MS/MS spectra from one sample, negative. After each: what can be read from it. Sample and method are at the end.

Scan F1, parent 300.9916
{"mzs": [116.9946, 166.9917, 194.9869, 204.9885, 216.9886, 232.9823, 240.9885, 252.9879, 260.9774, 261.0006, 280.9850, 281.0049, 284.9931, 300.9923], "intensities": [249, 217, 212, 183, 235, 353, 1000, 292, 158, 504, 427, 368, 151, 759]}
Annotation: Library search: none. Formula: undetermined. Mass differences fit HF to 280.9850. The spectrum may be mixed. Eluted at 6.2 min. CE 40.

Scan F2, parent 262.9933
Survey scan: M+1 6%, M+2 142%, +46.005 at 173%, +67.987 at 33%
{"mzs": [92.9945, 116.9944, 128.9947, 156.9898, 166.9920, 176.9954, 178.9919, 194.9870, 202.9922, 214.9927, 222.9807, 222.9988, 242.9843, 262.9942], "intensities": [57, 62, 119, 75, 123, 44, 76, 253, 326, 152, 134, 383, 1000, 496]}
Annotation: Ion formula probably C11HF6O-. Another ion of the same compound would help confirm this. Eluted at 6.2 min. CE 40.

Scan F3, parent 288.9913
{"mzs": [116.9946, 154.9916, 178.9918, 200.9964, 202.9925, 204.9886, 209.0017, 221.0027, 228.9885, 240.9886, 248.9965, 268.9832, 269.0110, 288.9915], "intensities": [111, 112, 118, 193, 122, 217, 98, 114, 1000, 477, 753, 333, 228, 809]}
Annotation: Reads as copper adduct ion (CuC12H11O3Na-). (p = 0.68) The spectrum may be mixed. Eluted at 6.2 min. CE 40.

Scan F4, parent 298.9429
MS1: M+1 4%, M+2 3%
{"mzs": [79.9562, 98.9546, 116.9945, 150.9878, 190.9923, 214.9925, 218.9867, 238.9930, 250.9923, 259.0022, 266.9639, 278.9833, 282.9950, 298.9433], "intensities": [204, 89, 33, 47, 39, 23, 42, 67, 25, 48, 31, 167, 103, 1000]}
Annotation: Likely inorganic or metal-containing ion. This scan alone may not settle the call. (p = 0.78). Eluted at 6.2 min. CE 40.

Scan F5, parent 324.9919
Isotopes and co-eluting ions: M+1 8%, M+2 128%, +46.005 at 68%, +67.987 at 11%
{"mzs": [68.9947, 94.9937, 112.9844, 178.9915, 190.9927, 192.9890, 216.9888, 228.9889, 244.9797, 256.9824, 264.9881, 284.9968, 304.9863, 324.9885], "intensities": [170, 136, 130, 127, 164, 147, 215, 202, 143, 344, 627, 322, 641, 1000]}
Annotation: Likely metal adduct ion. (p = 0.73). Eluted at 6.2 min. CE 40.

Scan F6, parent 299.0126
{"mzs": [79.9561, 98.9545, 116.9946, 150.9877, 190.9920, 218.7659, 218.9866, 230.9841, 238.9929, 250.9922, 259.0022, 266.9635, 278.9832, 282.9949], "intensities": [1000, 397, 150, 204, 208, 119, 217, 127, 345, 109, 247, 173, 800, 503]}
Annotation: Likely inorganic or metal-containing ion. This scan alone may not settle the call. (p = 0.78) The spectrum may be mixed. Eluted at 6.2 min. CE 40.

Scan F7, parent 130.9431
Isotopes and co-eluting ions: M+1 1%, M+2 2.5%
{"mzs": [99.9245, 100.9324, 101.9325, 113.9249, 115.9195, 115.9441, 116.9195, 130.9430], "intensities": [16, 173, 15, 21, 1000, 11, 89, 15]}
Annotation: Likely inorganic or metal-containing ion. (p = 0.80). Eluted at 6.2 min. CE 40.

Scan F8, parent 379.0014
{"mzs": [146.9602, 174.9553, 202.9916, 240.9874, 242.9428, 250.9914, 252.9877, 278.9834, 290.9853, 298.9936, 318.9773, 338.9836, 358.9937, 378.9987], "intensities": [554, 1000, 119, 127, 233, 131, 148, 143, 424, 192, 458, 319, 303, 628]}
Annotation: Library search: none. Formula: undetermined. Mass differences fit HF to 358.9937, C2H4O2 to 318.9773. The spectrum may be mixed. Eluted at 6.2 min. CE 40.

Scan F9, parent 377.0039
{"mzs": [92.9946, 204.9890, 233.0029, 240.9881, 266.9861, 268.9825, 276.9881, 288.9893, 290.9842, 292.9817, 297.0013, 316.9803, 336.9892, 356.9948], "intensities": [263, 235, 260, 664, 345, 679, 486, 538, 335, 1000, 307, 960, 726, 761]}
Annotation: Likely metal adduct ion. (p = 0.53) The spectrum may be mixed. Eluted at 6.2 min. CE 40.

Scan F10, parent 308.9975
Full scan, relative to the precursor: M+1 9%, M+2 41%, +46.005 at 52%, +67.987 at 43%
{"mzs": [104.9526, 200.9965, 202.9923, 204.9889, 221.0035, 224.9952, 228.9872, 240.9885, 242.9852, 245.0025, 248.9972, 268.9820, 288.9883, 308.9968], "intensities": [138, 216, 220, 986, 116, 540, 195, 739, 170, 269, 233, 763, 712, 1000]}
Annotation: Ion formula probably C12H3F6O3-. Eluted at 6.2 min. CE 40.

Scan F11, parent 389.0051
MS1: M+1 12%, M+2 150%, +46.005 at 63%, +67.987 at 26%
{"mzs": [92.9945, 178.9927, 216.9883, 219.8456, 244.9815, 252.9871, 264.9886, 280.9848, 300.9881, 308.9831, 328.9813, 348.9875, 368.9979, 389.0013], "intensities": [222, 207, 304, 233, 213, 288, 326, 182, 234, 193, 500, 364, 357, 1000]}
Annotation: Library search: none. Formula: undetermined. Mass differences fit HF to 368.9979, C2H4O2 to 328.9813. Eluted at 6.2 min. CE 40.

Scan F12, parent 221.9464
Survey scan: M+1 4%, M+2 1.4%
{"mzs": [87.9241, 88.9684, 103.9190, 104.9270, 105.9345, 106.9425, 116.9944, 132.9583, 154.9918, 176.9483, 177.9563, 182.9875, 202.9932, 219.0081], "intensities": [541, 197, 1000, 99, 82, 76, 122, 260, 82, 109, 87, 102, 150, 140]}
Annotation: Likely inorganic or metal-containing ion. (p = 0.80). Eluted at 6.2 min. CE 40.

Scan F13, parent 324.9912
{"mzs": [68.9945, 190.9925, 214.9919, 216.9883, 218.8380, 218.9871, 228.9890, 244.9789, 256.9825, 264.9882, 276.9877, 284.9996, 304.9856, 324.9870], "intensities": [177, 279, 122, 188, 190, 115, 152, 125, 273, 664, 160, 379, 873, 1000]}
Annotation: Likely metal adduct ion. (p = 0.73) The spectrum may be mixed. Eluted at 6.3 min. CE 40.

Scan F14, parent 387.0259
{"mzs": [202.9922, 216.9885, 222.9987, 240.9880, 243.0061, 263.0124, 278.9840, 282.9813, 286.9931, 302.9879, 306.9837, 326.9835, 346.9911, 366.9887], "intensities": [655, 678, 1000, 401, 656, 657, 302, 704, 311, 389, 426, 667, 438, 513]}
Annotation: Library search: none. Formula candidates: C15H10F3N2O5S-, score 0.15. The spectrum may be mixed. Eluted at 6.3 min. CE 40.

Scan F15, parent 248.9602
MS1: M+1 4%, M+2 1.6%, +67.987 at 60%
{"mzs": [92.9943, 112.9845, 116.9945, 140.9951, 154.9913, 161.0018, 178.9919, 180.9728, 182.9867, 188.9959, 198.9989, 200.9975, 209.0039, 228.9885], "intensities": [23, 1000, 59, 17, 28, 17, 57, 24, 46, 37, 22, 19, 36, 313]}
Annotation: Reads as salt cluster ion (C4O4F6Na-). (p = 0.97). Eluted at 6.3 min. CE 40.

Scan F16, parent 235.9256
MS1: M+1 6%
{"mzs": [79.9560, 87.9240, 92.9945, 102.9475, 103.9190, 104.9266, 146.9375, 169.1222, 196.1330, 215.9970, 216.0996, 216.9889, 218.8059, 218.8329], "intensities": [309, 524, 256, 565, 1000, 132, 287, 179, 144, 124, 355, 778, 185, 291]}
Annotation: Likely inorganic or metal-containing ion. (p = 0.80). Eluted at 6.3 min. CE 40.

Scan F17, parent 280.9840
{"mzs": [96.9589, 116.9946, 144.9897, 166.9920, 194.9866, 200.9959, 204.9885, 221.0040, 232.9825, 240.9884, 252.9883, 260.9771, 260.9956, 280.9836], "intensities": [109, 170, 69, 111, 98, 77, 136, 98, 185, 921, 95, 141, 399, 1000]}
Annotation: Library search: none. Formula: undetermined. The spectrum may be mixed. Eluted at 6.4 min. CE 40.

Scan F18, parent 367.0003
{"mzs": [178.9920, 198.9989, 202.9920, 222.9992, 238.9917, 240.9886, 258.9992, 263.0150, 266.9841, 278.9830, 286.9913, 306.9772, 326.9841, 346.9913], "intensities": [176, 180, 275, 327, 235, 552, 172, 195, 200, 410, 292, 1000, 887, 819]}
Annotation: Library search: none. Formula: undetermined. Mass differences fit HF to 346.9913, C2H4O2 to 306.9772. The spectrum may be mixed. Eluted at 6.4 min. CE 40.

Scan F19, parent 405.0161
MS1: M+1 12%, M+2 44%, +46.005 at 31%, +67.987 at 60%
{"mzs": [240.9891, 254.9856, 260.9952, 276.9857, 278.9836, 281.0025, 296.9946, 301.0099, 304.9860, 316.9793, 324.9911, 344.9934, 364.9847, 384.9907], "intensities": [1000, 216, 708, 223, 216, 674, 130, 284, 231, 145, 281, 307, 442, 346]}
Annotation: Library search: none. Formula: undetermined. Mass differences fit C2H4O2 to 344.9934. Eluted at 6.4 min. CE 40.

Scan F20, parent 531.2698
{"mzs": [78.9580, 110.9842, 185.0212, 220.8394, 266.9854, 290.9867, 295.2640, 296.2675, 302.9883, 326.9849, 346.9916, 366.9958, 463.2836, 531.2709], "intensities": [34, 30, 26, 49, 26, 33, 1000, 26, 42, 59, 43, 38, 390, 56], "label": ["", "", "", "", "", "", "C19H35O2-", "", "", "", "", "", "", "C24H45NaO9P- (precursor)"]}
Annotation: Ion formula probably C24H45NaO9P-. Another ion of the same compound would help confirm this. (p = 0.58) The spectrum may be mixed. Eluted at 6.4 min. CE 40.

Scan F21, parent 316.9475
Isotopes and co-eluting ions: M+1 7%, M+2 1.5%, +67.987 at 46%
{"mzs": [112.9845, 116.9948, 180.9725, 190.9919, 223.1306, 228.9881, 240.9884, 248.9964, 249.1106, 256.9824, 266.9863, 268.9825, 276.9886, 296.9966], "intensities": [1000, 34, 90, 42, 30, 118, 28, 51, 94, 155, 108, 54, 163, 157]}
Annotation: Reads as salt cluster ion (C5HO6F6Na2-). (p = 0.86). Eluted at 6.4 min. CE 40.

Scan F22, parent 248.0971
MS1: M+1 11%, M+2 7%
{"mzs": [57.9745, 99.9247, 112.9845, 117.0196, 134.0460, 165.0106, 178.0185, 178.9910, 179.0263, 180.0342, 190.0191, 227.9960, 228.9889, 248.0976], "intensities": [59, 42, 663, 46, 35, 128, 183, 29, 332, 448, 56, 32, 129, 1000], "label": ["CNS-", "", "", "", "C5H4N5-", "C5H3N5S-•", "C6H4N5S- (C5H10 lost)", "", "C6H5N5S-•", "C6H6N5S- (C5H8 lost)", "C7H4N5S- (C4H10 lost)", "", "", "C11H14N5S- (precursor)"]}
Annotation: Likely formula C11H15N5S ([M-H]-, ion C11H14N5S-). Class: Imidazopyrimidines. (p = 0.96). Eluted at 6.4 min. CE 40.
Ranked candidates for C11H15N5S [M-H]-: N-(3-methylbut-2-enyl)-2-methylsulfanyl-7H-purin-6-amine, CSc1nc(NCC=C(C)C)c2[nH]cnc2n1 (43%); N-(3-methylbut-2-enyl)-8-methylsulfanyl-7H-purin-6-amine, CSc1nc2ncnc(NCC=C(C)C)c2[nH]1 (9%); other (48%)

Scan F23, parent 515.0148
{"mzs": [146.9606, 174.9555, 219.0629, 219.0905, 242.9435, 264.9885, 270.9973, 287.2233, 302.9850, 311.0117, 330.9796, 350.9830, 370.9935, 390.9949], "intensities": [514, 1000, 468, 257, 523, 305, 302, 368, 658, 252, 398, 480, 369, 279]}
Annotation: Likely inorganic or metal-containing ion. This scan alone may not settle the call. (p = 0.78) The spectrum may be mixed. Eluted at 6.4 min. CE 40.

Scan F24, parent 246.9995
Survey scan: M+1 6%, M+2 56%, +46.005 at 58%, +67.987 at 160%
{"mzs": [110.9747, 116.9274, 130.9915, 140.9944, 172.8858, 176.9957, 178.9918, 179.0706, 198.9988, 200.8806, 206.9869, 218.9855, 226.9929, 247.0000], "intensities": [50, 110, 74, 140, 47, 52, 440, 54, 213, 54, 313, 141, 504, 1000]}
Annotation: The ion is C8H2F7O-. Eluted at 6.5 min. CE 40.

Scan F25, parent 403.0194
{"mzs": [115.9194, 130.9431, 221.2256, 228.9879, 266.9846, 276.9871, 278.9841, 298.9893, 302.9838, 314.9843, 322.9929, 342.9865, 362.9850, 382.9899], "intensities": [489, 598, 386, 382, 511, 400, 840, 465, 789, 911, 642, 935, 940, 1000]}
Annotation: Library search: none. Formula candidates: C15H16ClN2O5S2-, score 0.26. The spectrum may be mixed. Eluted at 6.5 min. CE 40.

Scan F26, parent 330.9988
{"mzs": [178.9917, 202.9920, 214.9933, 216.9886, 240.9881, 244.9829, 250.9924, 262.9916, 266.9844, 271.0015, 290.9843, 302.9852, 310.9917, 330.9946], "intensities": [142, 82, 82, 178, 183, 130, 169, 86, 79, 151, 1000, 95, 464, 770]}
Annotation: Likely metal adduct ion. (p = 0.56) The spectrum may be mixed. Eluted at 6.5 min. CE 40.

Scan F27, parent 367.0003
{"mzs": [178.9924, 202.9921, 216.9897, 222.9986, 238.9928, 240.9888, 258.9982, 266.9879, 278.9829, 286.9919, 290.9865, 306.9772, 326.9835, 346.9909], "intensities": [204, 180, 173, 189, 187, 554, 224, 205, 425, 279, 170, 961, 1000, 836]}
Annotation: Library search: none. Formula: undetermined. Mass differences fit HF to 346.9909, C2H4O2 to 306.9772. The spectrum may be mixed. Eluted at 6.5 min. CE 40.

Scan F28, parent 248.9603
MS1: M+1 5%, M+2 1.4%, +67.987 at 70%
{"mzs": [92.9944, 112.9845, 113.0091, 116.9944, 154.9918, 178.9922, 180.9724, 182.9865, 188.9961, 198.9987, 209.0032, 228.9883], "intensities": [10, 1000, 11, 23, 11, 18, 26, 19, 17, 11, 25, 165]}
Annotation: Reads as salt cluster ion (C4O4F6Na-). (p = 0.97). Eluted at 6.5 min. CE 40.

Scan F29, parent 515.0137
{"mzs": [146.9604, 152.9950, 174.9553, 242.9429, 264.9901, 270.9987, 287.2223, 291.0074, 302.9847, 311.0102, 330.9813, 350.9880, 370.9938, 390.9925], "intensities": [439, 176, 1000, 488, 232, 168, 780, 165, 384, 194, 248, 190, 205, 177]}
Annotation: Likely inorganic or metal-containing ion. This scan alone may not settle the call. (p = 0.78) The spectrum may be mixed. Eluted at 6.5 min. CE 40.

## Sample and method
Sample origin: Edwardsiella tarda
Instrument: Agilent 6470A
This injection: material: Bacterial cells; medium: M9 minimal medium; time: 5 h; strain: ATCC 15947; treatment: exogenous L-arginine; sample source: Wild-type
Study: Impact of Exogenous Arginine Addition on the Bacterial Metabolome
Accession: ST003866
